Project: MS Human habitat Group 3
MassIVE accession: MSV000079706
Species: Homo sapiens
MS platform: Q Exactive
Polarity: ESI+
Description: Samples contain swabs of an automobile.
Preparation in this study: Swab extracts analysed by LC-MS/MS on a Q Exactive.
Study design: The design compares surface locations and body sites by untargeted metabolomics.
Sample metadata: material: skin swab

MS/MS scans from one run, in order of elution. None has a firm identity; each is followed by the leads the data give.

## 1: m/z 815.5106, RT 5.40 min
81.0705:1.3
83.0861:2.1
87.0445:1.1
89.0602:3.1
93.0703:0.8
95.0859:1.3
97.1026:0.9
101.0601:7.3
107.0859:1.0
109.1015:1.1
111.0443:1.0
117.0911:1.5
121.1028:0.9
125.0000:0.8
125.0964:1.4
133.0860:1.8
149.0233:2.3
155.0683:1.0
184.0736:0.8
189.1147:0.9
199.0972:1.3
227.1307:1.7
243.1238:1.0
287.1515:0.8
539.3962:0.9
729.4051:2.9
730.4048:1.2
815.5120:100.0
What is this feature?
[M+Na]+ of C41H76O14; a weak lead is CCCCCCCCCc1ccc(OCCOCCOCCOCCOCCOCCOCCOCCOCCOCCOCCOCCOCCO)cc1 or something close to it. Another ion of the same compound would help confirm this. Confidence 0.51.
Peak formulas, by exact mass: 815.5120 C41H76NaO14+ (precursor) | 729.4051 C35H62NaO14+ (C6H14 lost) | 539.3962 C31H55O7+ | 243.1238 C12H19O5+ | 199.0972 C10H15O4+ | 184.0736 C9H12O4+• | 155.0683 C6H12NaO3+ | 149.0233 C8H5O3+ | 125.0964 C8H13O+ | 117.0911 C6H13O2+ | 111.0443 C6H7O2+ | 109.1015 C8H13+ | 107.0859 C8H11+ | 101.0601 C5H9O2+ | 95.0859 C7H11+ | 93.0703 C7H9+ | 89.0602 C4H9O2+ | 87.0445 C4H7O2+ | 83.0861 C6H11+ | 81.0705 C6H9+

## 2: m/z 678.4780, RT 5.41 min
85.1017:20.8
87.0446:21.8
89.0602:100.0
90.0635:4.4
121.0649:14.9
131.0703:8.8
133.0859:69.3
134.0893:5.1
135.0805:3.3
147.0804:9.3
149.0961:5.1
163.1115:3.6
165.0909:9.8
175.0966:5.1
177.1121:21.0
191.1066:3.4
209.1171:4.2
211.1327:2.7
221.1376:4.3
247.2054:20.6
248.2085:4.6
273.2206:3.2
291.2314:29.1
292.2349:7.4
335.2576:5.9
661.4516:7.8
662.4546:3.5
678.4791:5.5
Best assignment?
[M+NH4]+ of C35H64O11; a weak lead is CCCCCCCCCc1ccc(OCCOCCOCCOCCOCCOCCOCCOCCOCCOCCO)cc1 or something close to it. Likely class: Phenol ethers. Confidence 0.52.
Candidates for C35H64O11 [M+NH4]+, with the chance of each: CCCCCCCCCc1ccc(OCCOCCOCCOCCOCCOCCOCCOCCOCCOCCO)cc1: 0.18 | CCCCCCC(C)(C)c1ccc(OCCOCCOCCOCCOCCOCCOCCOCCOCCOCCO)cc1: 0.14 | CC(C)CC(C)CC(C)c1ccc(OCCOCCOCCOCCOCCOCCOCCOCCOCCOCCO)cc1: 0.06 | other: 0.62
Peak formulas, by exact mass: 678.4791 C35H68NO11+ (precursor) | 661.4516 C35H65O11+ (NH3 lost) | 335.2576 C21H35O3+ | 291.2314 C19H31O2+ | 247.2054 C17H27O+ | 209.1171 C12H17O3+ | 177.1121 C8H17O4+ | 175.0966 C8H15O4+ | 165.0909 C10H13O2+ | 149.0961 C10H13O+ | 147.0804 C10H11O+ | 131.0703 C6H11O3+ | 121.0649 C8H9O+ | 89.0602 C4H9O2+ | 87.0446 C4H7O2+ | 85.1017 C6H13+

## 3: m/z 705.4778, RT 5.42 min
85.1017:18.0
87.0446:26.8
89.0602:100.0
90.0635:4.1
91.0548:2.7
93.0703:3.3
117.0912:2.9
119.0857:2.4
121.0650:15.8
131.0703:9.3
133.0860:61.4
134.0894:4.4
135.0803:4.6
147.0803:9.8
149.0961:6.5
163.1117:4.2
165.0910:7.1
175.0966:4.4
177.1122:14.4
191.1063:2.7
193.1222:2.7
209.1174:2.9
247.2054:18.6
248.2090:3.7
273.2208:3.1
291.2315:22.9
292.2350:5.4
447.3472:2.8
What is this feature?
[M+H]+ of C37H68O12; a weak lead is CCCCCCCCCc1ccc(OCCOCCOCCOCCOCCOCCOCCOCCOCCOCCOCCO)cc1 or something close to it. Likely class: Phenol ethers. Confidence 0.52.
Candidates for C37H68O12 [M+H]+, with the chance of each: CCCCCCCCCc1ccc(OCCOCCOCCOCCOCCOCCOCCOCCOCCOCCOCCO)cc1: 0.38 | CCCCCCC(C)(C)c1ccc(OCCOCCOCCOCCOCCOCCOCCOCCOCCOCCOCCO)cc1: 0.04 | CCC(C)CCC(CC)c1ccc(OCCOCCOCCOCCOCCOCCOCCOCCOCCOCCOCCO)cc1: 0.03 | other: 0.55
Peak formulas, by exact mass: 291.2315 C19H31O2+ | 247.2054 C17H27O+ | 177.1122 C8H17O4+ | 175.0966 C8H15O4+ | 165.0910 C10H13O2+ | 163.1117 C11H15O+ | 149.0961 C10H13O+ | 147.0803 C10H11O+ | 135.0803 C9H11O+ | 131.0703 C6H11O3+ | 121.0650 C8H9O+ | 89.0602 C4H9O2+ | 87.0446 C4H7O2+ | 85.1017 C6H13+

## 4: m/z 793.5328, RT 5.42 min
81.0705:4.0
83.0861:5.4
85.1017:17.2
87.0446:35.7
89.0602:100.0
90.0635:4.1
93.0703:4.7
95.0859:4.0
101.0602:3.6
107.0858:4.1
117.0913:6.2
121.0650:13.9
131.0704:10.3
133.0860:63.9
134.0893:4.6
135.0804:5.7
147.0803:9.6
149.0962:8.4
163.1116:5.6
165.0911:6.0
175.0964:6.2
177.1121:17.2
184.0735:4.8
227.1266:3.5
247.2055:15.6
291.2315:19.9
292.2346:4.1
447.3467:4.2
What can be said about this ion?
[M+H]+ of C41H76O14; a weak lead is CCCCCCCCCc1ccc(OCCOCCOCCOCCOCCOCCOCCOCCOCCOCCOCCOCCOCCO)cc1 or something close to it. Likely class: Phenol ethers. Confidence 0.52.
Candidates for C41H76O14 [M+H]+, with the chance of each: CCCCCCCCCc1ccc(OCCOCCOCCOCCOCCOCCOCCOCCOCCOCCOCCOCCOCCO)cc1: 0.31 | CCC(C)CCC(CC)c1ccc(OCCOCCOCCOCCOCCOCCOCCOCCOCCOCCOCCOCCOCCO)cc1: 0.05 | CCCCCCC(C)(C)c1ccc(OCCOCCOCCOCCOCCOCCOCCOCCOCCOCCOCCOCCOCCO)cc1: 0.03 | other: 0.61
Peak formulas, by exact mass: 291.2315 C19H31O2+ | 247.2055 C17H27O+ | 177.1121 C8H17O4+ | 175.0964 C8H15O4+ | 165.0911 C10H13O2+ | 163.1116 C11H15O+ | 149.0962 C10H13O+ | 147.0803 C10H11O+ | 135.0804 C9H11O+ | 131.0704 C6H11O3+ | 121.0650 C8H9O+ | 117.0913 C6H13O2+ | 107.0858 C8H11+ | 95.0859 C7H11+ | 93.0703 C7H9+ | 89.0602 C4H9O2+ | 87.0446 C4H7O2+ | 85.1017 C6H13+ | 83.0861 C6H11+

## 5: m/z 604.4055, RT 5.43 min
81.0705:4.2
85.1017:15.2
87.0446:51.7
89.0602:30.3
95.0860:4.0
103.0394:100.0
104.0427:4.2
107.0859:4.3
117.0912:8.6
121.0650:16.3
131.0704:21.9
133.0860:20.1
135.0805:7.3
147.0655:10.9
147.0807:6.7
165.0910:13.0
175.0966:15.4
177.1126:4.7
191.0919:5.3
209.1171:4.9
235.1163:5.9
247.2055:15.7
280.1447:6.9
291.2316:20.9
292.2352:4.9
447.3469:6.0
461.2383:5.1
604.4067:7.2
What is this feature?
[M+NH4]+ of C31H54O10; a weak lead is CCCCCCCCCc1ccc(OCCOCCOCCOCCOCCOCCOCCOCC(=O)O)cc1 or something close to it. Likely class: Phenol ethers. Confidence 0.52.
Candidates for C31H54O10 [M+NH4]+, with the chance of each: CCCCCCCCCc1ccc(OCCOCCOCCOCCOCCOCCOCCOCC(=O)O)cc1: 0.39 | CCC(C)CCC(CC)c1ccc(OCCOCCOCCOCCOCCOCCOCCOCC(=O)O)cc1: 0.05 | CCCCCCC(C)(C)c1ccc(OCCOCCOCCOCCOCCOCCOCCOCC(=O)O)cc1 (in silico): 0.03 | other: 0.53
Peak formulas, by exact mass: 604.4067 C31H58NO10+ (precursor) | 461.2383 C22H37O10+ | 447.3469 C28H47O4+ | 291.2316 C19H31O2+ | 247.2055 C17H27O+ | 209.1171 C12H17O3+ | 191.0919 C8H15O5+ | 177.1126 C8H17O4+ | 175.0966 C8H15O4+ | 165.0910 C10H13O2+ | 147.0807 C10H11O+ | 147.0655 C6H11O4+ | 135.0805 C9H11O+ | 131.0704 C6H11O3+ | 121.0650 C8H9O+ | 117.0912 C6H13O2+ | 107.0859 C8H11+ | 103.0394 C4H7O3+ | 89.0602 C4H9O2+ | 87.0446 C4H7O2+ | 85.1017 C6H13+ | 81.0705 C6H9+

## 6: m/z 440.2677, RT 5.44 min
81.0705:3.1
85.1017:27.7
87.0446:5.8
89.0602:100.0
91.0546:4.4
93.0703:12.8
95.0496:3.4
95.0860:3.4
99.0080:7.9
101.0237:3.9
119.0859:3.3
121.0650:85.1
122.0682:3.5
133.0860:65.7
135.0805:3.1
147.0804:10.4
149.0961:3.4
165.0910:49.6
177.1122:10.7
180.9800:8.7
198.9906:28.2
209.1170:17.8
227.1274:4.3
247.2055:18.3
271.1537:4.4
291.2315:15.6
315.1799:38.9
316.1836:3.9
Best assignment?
Likely formula C20H38O7S ([M+NH4]+, ion C20H42NO7S+). Likely class: Fatty Acyls. This scan alone may not settle the call. Confidence 0.90.
Candidates for C20H38O7S [M+NH4]+, with the chance of each: Docusate, CCCCC(CC)COC(=O)CC(C(=O)OCC(CC)CCCC)S(=O)(=O)O: 0.05 | 4-(5,8-diethyldodecan-6-yloxy)-4-oxo-3-sulfobutanoic acid, CCCCC(CC)CC(OC(=O)C(CC(=O)O)S(=O)(=O)O)C(CC)CCCC: 0.03 | CCCCCC(C)(C)OC(=O)CC(C(=O)OC(C)(C)CCCCC)S(=O)(=O)O: 0.03 | other: 0.89
Peak formulas, by exact mass: 291.2315 C19H31O2+ | 247.2055 C17H27O+ | 227.1274 C12H19O4+ | 209.1170 C12H17O3+ | 198.9906 C4H7O7S+ | 180.9800 C4H5O6S+ | 177.1122 C8H17O4+ | 165.0910 C10H13O2+ | 147.0804 C10H11O+ | 121.0650 C8H9O+ | 99.0080 C4H3O3+ | 93.0703 C7H9+ | 91.0546 C7H7+ | 89.0602 C4H9O2+ | 87.0446 C4H7O2+ | 85.1017 C6H13+

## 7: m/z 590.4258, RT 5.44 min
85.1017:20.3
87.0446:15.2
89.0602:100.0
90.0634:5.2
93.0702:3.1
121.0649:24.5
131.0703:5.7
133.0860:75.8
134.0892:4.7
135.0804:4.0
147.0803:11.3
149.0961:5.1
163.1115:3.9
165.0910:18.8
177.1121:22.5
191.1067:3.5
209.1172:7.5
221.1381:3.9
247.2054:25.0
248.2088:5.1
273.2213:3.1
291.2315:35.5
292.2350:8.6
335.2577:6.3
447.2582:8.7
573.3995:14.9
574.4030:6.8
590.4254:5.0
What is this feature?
[M+NH4]+ of C31H56O9; a weak lead is CCCCCCCCCc1ccc(OCCOCCOCCOCCOCCOCCOCCOCCO)cc1 or something close to it. Likely class: Phenol ethers. Confidence 0.52.
Candidates for C31H56O9 [M+NH4]+, with the chance of each: CCCCCCCCCc1ccc(OCCOCCOCCOCCOCCOCCOCCOCCO)cc1: 0.30 | CCCCCCC(C)(C)c1ccc(OCCOCCOCCOCCOCCOCCOCCOCCO)cc1: 0.20 | other: 0.50
Peak formulas, by exact mass: 590.4254 C31H60NO9+ (precursor) | 573.3995 C31H57O9+ (NH3 lost) | 447.2582 C22H39O9+ | 291.2315 C19H31O2+ | 247.2054 C17H27O+ | 209.1172 C12H17O3+ | 165.0910 C10H13O2+ | 149.0961 C10H13O+ | 147.0803 C10H11O+ | 131.0703 C6H11O3+ | 121.0649 C8H9O+ | 87.0446 C4H7O2+ | 85.1017 C6H13+

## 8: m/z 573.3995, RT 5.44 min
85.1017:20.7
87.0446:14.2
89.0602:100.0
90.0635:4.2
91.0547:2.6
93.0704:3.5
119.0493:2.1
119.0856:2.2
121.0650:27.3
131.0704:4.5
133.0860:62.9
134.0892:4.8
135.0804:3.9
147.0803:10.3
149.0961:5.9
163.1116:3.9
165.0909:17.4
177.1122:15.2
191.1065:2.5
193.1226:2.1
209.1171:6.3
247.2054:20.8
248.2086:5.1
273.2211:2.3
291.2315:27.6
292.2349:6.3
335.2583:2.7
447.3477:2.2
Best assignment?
[M+H]+ of C31H56O9; a weak lead is CCCCCCCCCc1ccc(OCCOCCOCCOCCOCCOCCOCCOCCO)cc1 or something close to it. Likely class: Phenol ethers. Confidence 0.52.
Candidates for C31H56O9 [M+H]+, with the chance of each: CCCCCCCCCc1ccc(OCCOCCOCCOCCOCCOCCOCCOCCO)cc1: 0.25 | CCCCCCC(C)(C)c1ccc(OCCOCCOCCOCCOCCOCCOCCOCCO)cc1: 0.06 | CCC(C)CCC(CC)c1ccc(OCCOCCOCCOCCOCCOCCOCCOCCO)cc1: 0.03 | other: 0.66
Peak formulas, by exact mass: 291.2315 C19H31O2+ | 247.2054 C17H27O+ | 209.1171 C12H17O3+ | 165.0909 C10H13O2+ | 149.0961 C10H13O+ | 147.0803 C10H11O+ | 131.0704 C6H11O3+ | 121.0650 C8H9O+ | 87.0446 C4H7O2+ | 85.1017 C6H13+

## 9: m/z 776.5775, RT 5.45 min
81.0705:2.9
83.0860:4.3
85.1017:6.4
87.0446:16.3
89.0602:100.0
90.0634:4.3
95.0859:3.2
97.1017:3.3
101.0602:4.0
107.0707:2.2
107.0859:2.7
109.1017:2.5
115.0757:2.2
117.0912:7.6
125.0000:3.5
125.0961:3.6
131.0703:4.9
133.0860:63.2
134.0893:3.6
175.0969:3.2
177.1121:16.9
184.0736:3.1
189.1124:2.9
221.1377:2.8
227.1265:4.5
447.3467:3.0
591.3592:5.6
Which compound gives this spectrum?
Fragments with one fitting formula: 117.0912 C6H13O2+, 89.0602 C4H9O2+, 87.0446 C4H7O2+, 85.1017 C6H13+. Formula: undetermined. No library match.

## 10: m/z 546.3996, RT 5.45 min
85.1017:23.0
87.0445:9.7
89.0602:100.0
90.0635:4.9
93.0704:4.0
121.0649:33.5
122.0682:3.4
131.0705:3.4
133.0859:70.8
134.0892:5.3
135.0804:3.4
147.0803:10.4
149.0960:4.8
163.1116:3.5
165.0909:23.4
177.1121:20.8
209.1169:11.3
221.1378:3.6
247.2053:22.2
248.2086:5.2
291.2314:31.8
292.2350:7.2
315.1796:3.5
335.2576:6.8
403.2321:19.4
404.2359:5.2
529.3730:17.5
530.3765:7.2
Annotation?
[M+NH4]+ of C29H52O8; a weak lead is CCCCCCCCCc1ccc(OCCOCCOCCOCCOCCOCCOCCO)cc1 or something close to it. Likely class: Benzene and substituted derivatives. Confidence 0.52.
Candidates for C29H52O8 [M+NH4]+, with the chance of each: CCCCCCCCCc1ccc(OCCOCCOCCOCCOCCOCCOCCO)cc1: 0.22 | CCCCCCC(C)(C)c1ccc(OCCOCCOCCOCCOCCOCCOCCO)cc1: 0.18 | other: 0.60
Peak formulas, by exact mass: 529.3730 C29H53O8+ (NH3 lost) | 403.2321 C20H35O8+ | 291.2314 C19H31O2+ | 247.2053 C17H27O+ | 209.1169 C12H17O3+ | 165.0909 C10H13O2+ | 149.0960 C10H13O+ | 147.0803 C10H11O+ | 121.0649 C8H9O+ | 87.0445 C4H7O2+ | 85.1017 C6H13+

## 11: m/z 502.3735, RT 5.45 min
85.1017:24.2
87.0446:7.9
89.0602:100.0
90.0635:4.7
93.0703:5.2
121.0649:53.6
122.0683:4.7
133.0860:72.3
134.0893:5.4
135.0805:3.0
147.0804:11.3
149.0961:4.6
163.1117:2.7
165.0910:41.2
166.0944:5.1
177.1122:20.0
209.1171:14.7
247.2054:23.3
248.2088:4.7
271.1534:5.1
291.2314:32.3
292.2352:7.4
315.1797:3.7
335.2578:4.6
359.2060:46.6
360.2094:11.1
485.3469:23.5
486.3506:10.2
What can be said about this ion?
[M+NH4]+ of C27H48O7; a weak lead is CCCCCCCCCc1ccc(OCCOCCOCCOCCOCCOCCO)cc1 or something close to it. Likely class: Benzene and substituted derivatives. Confidence 0.51.
Candidates for C27H48O7 [M+NH4]+, with the chance of each: CCCCCCC(C)(C)c1ccc(OCCOCCOCCOCCOCCOCCO)cc1: 0.21 | CCCCCCCCCc1ccc(OCCOCCOCCOCCOCCOCCO)cc1: 0.14 | other: 0.65
Peak formulas, by exact mass: 485.3469 C27H49O7+ (NH3 lost) | 359.2060 C18H31O7+ | 271.1534 C14H23O5+ | 247.2054 C17H27O+ | 209.1171 C12H17O3+ | 165.0910 C10H13O2+ | 149.0961 C10H13O+ | 147.0804 C10H11O+ | 121.0649 C8H9O+ | 93.0703 C7H9+ | 87.0446 C4H7O2+ | 85.1017 C6H13+

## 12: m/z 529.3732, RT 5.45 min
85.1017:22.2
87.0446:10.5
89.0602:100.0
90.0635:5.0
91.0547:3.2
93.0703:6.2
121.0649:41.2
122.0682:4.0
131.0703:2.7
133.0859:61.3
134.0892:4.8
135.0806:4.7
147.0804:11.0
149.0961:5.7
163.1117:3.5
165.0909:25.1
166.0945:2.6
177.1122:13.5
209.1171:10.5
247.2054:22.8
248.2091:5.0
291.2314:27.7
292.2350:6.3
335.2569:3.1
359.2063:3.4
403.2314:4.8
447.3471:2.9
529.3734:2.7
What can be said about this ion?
Likely formula C29H52O8 ([M+H]+, ion C29H53O8+). Confidence 0.99.
Candidates for C29H52O8 [M+H]+, with the chance of each: CCCCCCCCCc1ccc(OCCOCCOCCOCCOCCOCCOCCO)cc1: 0.22 | CCCCCCC(C)(C)c1ccc(OCCOCCOCCOCCOCCOCCOCCO)cc1: 0.15 | other: 0.63
Peak formulas, by exact mass: 529.3734 C29H53O8+ (precursor) | 291.2314 C19H31O2+ | 247.2054 C17H27O+ | 209.1171 C12H17O3+ | 165.0909 C10H13O2+ | 149.0961 C10H13O+ | 147.0804 C10H11O+ | 135.0806 C9H11O+ | 121.0649 C8H9O+ | 93.0703 C7H9+ | 87.0446 C4H7O2+ | 85.1017 C6H13+

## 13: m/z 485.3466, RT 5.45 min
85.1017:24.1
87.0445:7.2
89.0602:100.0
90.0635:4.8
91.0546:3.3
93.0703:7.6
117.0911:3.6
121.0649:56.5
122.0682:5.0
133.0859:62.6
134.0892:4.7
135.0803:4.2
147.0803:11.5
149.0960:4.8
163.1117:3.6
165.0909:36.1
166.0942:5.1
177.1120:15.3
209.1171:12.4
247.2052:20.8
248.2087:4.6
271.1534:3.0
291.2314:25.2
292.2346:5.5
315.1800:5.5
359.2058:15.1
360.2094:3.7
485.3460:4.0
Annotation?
[M+H]+ of C27H48O7; a weak lead is CCCCCCCCCc1ccc(OCCOCCOCCOCCOCCOCCO)cc1 or something close to it. Likely class: Benzene and substituted derivatives. Confidence 0.51.
Candidates for C27H48O7 [M+H]+, with the chance of each: CCCCCCCCCc1ccc(OCCOCCOCCOCCOCCOCCO)cc1: 0.12 | CCCCCCC(C)(C)c1ccc(OCCOCCOCCOCCOCCOCCO)cc1: 0.12 | other: 0.76
Peak formulas, by exact mass: 485.3460 C27H49O7+ (precursor) | 359.2058 C18H31O7+ | 315.1800 C16H27O6+ | 291.2314 C19H31O2+ | 247.2052 C17H27O+ | 209.1171 C12H17O3+ | 165.0909 C10H13O2+ | 149.0960 C10H13O+ | 147.0803 C10H11O+ | 135.0803 C9H11O+ | 121.0649 C8H9O+ | 93.0703 C7H9+ | 87.0445 C4H7O2+ | 85.1017 C6H13+

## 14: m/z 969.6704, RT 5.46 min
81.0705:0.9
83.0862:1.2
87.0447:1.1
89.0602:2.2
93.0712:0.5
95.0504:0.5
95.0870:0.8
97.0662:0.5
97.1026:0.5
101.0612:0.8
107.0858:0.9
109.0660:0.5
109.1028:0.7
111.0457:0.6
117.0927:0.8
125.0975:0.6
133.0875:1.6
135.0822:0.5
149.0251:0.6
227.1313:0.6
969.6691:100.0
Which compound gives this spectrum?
Best ion formula, uncertain: C48H98NaO17+. This scan alone may not settle the call.

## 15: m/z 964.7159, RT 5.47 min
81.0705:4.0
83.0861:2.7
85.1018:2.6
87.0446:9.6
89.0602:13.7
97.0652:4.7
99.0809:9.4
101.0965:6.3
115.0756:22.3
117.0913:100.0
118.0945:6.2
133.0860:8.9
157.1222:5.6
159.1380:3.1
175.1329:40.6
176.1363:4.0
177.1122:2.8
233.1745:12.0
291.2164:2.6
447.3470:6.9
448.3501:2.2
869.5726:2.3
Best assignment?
[M+NH4]+ of C48H98O17, probably CC(O)COC(C)COC(C)COC(C)COC(C)COC(C)COC(C)COC(C)COC(C)COC(C)COC(C)COC(C)COC(C)COC(C)COC(C)COC(C)CO. Likely class: Organooxygen compounds. Confidence 0.74.
Candidates for C48H98O17 [M+NH4]+, with the chance of each: CC(O)COC(C)COC(C)COC(C)COC(C)COC(C)COC(C)COC(C)COC(C)COC(C)COC(C)COC(C)COC(C)COC(C)COC(C)COC(C)CO: 0.74 | other: 0.26
Peak formulas, by exact mass: 447.3470 C28H47O4+ | 233.1745 C12H25O4+ | 175.1329 C9H19O3+ | 157.1222 C9H17O2+ | 117.0913 C6H13O2+ | 115.0756 C6H11O2+ | 101.0965 C6H13O+ | 99.0809 C6H11O+ | 97.0652 C6H9O+ | 89.0602 C4H9O2+ (piece *COC(C)CO) | 87.0446 C4H7O2+ | 81.0705 C6H9+

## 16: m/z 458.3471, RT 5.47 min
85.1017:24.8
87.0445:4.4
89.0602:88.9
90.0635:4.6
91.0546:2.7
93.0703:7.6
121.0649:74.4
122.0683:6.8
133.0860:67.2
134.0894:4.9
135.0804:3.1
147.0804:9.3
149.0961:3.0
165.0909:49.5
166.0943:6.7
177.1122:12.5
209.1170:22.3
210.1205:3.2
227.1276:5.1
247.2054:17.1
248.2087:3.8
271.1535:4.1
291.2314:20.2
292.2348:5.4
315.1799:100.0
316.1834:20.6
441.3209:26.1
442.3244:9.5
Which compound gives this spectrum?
[M+NH4]+ of C25H44O6; a weak lead is CCCCCCCCCc1ccc(OCCOCCOCCOCCOCCO)cc1 or something close to it. Likely class: Benzene and substituted derivatives. Confidence 0.51.
Candidates for C25H44O6 [M+NH4]+, with the chance of each: CCCCCCC(C)(C)c1ccc(OCCOCCOCCOCCOCCO)cc1: 0.28 | CCCCCCCCCc1ccc(OCCOCCOCCOCCOCCO)cc1: 0.14 | other: 0.58
Peak formulas, by exact mass: 441.3209 C25H45O6+ (NH3 lost) | 315.1799 C16H27O6+ | 271.1535 C14H23O5+ | 247.2054 C17H27O+ | 227.1276 C12H19O4+ | 209.1170 C12H17O3+ | 165.0909 C10H13O2+ | 147.0804 C10H11O+ | 121.0649 C8H9O+ | 93.0703 C7H9+ | 87.0445 C4H7O2+ | 85.1017 C6H13+

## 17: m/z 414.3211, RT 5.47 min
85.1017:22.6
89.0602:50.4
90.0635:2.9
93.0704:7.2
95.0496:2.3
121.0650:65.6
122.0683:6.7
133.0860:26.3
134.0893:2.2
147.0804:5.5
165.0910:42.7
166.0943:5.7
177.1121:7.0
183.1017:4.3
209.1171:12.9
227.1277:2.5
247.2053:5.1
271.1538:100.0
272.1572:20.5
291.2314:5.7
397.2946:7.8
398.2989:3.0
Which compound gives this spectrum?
Likely formula C23H40O5 ([M+NH4]+, ion C23H44NO5+). Confidence 0.99.
Candidates for C23H40O5 [M+NH4]+, with the chance of each: CCCCCCC(C)(C)c1ccc(OCCOCCOCCOCCO)cc1: 0.30 | other: 0.70
Peak formulas, by exact mass: 397.2946 C23H41O5+ (NH3 lost) | 271.1538 C14H23O5+ | 209.1171 C12H17O3+ | 183.1017 C10H15O3+ | 165.0910 C10H13O2+ | 147.0804 C10H11O+ | 121.0650 C8H9O+ | 93.0704 C7H9+ | 85.1017 C6H13+

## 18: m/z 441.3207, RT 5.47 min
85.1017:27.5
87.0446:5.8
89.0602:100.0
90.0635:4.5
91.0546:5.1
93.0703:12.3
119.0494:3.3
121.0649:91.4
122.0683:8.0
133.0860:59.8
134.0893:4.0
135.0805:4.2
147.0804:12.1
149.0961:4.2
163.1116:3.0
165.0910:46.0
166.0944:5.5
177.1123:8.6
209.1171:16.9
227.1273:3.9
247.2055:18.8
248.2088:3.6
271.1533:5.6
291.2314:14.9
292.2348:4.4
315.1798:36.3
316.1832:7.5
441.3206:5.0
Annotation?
[M+H]+ of C25H44O6; a weak lead is CCCCCCCCCc1ccc(OCCOCCOCCOCCOCCO)cc1 or something close to it. Likely class: Benzene and substituted derivatives. Confidence 0.51.
Candidates for C25H44O6 [M+H]+, with the chance of each: CCCCCCC(C)(C)c1ccc(OCCOCCOCCOCCOCCO)cc1: 0.23 | CCCCCCCCCc1ccc(OCCOCCOCCOCCOCCO)cc1: 0.22 | other: 0.55
Peak formulas, by exact mass: 441.3206 C25H45O6+ (precursor) | 315.1798 C16H27O6+ | 291.2314 C19H31O2+ | 247.2055 C17H27O+ | 209.1171 C12H17O3+ | 165.0910 C10H13O2+ | 149.0961 C10H13O+ | 147.0804 C10H11O+ | 135.0805 C9H11O+ | 121.0649 C8H9O+ | 93.0703 C7H9+ | 91.0546 C7H7+ | 87.0446 C4H7O2+ | 85.1017 C6H13+

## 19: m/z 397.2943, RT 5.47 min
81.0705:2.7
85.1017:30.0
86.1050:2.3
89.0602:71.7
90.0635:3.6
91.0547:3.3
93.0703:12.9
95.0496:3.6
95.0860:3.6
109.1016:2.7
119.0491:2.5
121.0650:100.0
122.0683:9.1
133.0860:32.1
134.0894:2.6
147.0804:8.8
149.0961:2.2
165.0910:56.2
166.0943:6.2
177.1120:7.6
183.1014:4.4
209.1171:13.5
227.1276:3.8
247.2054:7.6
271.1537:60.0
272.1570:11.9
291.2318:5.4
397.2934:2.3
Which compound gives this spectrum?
[M+H]+ of C23H40O5; a weak lead is nonoxynol 4, CCCCCCCCCc1ccc(OCCOCCOCCOCCO)cc1 or something close to it. Confidence 0.51.
Candidates for C23H40O5 [M+H]+, with the chance of each: CCCCCCC(C)(C)c1ccc(OCCOCCOCCOCCO)cc1: 0.25 | nonoxynol 4, CCCCCCCCCc1ccc(OCCOCCOCCOCCO)cc1: 0.19 | other: 0.56
Peak formulas, by exact mass: 397.2934 C23H41O5+ (precursor) | 291.2318 C19H31O2+ | 271.1537 C14H23O5+ | 247.2054 C17H27O+ | 209.1171 C12H17O3+ | 183.1014 C10H15O3+ | 165.0910 C10H13O2+ | 147.0804 C10H11O+ | 121.0650 C8H9O+ | 93.0703 C7H9+ | 85.1017 C6H13+
